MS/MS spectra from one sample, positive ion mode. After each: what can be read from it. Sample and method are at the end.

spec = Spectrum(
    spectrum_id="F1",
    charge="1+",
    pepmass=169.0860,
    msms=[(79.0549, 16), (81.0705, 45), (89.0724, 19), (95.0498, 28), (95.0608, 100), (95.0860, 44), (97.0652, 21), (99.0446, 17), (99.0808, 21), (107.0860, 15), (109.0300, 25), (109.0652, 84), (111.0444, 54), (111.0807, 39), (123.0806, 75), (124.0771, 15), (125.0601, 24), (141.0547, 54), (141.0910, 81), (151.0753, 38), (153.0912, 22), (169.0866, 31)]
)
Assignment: C9H13O3+; most likely C9H12O3 as [M+H]+. No structure assigned. Elutes at 0.8 min.
Ranked candidates for C9H12O3 [M+H]+: Epoxyoxophorone, CC1(C)CC(=O)C2OC2(C)C1=O 0.09; 8-oxaspiro[4.5]decane-7,9-dione, O=C1CC2(CCCC2)CC(=O)O1 0.04; 3-pent-2-en-2-yloxolane-2,5-dione, CCC=C(C)C1CC(=O)OC1=O 0.04; 9-oxo-3,6,7,8-tetrahydro-2H-oxonine-2-carbaldehyde, O=CC1CC=CCCCC(=O)O1 0.04; methylhexahydrophthalic anhydride, CC12CCCCC1C(=O)OC2=O 0.03; not listed 0.76

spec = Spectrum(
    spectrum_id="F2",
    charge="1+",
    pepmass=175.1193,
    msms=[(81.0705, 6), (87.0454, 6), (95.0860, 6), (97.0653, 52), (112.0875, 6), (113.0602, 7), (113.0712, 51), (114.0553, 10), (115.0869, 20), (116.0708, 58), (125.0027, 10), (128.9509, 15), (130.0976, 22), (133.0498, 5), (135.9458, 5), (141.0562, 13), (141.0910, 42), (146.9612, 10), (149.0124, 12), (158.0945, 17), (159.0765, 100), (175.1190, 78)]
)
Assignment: C6H15N4O2+; most likely C6H14N4O2 as [M+H]+. No structure assigned. Elutes at 0.8 min.

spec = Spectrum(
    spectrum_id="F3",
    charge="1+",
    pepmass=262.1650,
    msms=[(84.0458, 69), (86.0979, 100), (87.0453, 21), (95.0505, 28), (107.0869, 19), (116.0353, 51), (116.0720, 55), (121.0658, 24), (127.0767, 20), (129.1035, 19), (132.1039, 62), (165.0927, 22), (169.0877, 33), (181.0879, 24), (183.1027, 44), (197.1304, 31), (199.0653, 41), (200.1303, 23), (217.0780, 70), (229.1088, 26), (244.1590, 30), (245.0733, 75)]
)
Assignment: Best ion formula, uncertain: C12H24NO5+. Elutes at 0.9 min.

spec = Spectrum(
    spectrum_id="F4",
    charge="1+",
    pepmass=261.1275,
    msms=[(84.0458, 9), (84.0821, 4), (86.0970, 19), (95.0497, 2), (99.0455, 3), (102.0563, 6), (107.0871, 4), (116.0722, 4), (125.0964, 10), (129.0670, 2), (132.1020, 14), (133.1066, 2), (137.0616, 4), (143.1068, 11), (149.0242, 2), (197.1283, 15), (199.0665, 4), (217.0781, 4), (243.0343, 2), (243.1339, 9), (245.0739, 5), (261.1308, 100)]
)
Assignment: Small ions: 143.1068 C8H15O2+, 132.1020 C6H14NO2+, 95.0497 C6H7O+, 86.0970 C5H12N+. Commonly read as 86.0970 (leucine or isoleucine immonium), though other structures fit. Elutes at 0.9 min.

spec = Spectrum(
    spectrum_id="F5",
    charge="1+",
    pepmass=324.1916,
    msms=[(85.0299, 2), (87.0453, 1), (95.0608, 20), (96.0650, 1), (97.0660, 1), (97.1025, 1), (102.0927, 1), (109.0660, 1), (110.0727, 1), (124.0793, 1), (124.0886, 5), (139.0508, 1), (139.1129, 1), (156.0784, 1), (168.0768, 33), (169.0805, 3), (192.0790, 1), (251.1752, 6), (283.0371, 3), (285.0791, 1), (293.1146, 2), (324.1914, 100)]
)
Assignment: Best ion formula, uncertain: C16H26N3O4+. Elutes at 0.9 min.

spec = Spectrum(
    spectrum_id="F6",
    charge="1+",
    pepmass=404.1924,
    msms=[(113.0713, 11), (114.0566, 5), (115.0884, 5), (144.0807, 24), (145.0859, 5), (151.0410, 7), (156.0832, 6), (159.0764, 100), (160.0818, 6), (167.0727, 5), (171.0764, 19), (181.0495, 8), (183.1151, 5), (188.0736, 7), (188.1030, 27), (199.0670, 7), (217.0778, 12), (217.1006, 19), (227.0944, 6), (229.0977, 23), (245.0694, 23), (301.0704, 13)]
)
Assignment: Best ion formula, uncertain: C19H26N5O5+. Elutes at 1.0 min.

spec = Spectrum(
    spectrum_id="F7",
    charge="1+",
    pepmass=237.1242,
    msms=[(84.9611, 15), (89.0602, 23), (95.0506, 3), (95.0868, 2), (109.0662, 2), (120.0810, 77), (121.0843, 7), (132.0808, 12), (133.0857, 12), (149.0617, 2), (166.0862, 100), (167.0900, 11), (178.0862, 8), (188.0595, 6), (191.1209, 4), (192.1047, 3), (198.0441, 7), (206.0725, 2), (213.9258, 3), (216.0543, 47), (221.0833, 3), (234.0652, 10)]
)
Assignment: [M+H]+ of C12H16N2O3; a weak lead is Ala-phe, CC(N)C(=O)NC(Cc1ccccc1)C(=O)O or something close to it. This scan alone may not settle the call. Elutes at 1.1 min.
Ranked candidates for C12H16N2O3 [M+H]+: Ala-phe, CC(N)C(=O)NC(Cc1ccccc1)C(=O)O 0.23; beta-Ala-Phe, NCCC(=O)NC(Cc1ccccc1)C(=O)O 0.17; not listed 0.60

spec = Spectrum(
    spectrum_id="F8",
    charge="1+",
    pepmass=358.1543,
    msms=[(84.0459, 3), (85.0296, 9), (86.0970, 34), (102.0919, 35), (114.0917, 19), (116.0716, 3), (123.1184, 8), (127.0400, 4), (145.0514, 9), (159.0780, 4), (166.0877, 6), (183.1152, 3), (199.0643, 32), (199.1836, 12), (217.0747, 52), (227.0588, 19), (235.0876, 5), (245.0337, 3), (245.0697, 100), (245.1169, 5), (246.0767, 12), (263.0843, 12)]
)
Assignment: Small ions: 114.0917 C6H12NO+, 102.0919 C5H12NO+, 86.0970 C5H12N+. Commonly read as 86.0970 (leucine or isoleucine immonium), though other structures fit. Elutes at 1.1 min.

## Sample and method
Source: Homo sapiens
Mass spectrometer: Q Exactive
Preparation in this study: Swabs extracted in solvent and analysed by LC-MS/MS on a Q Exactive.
Material: skin swab
Data set: MS Group 3 through 3
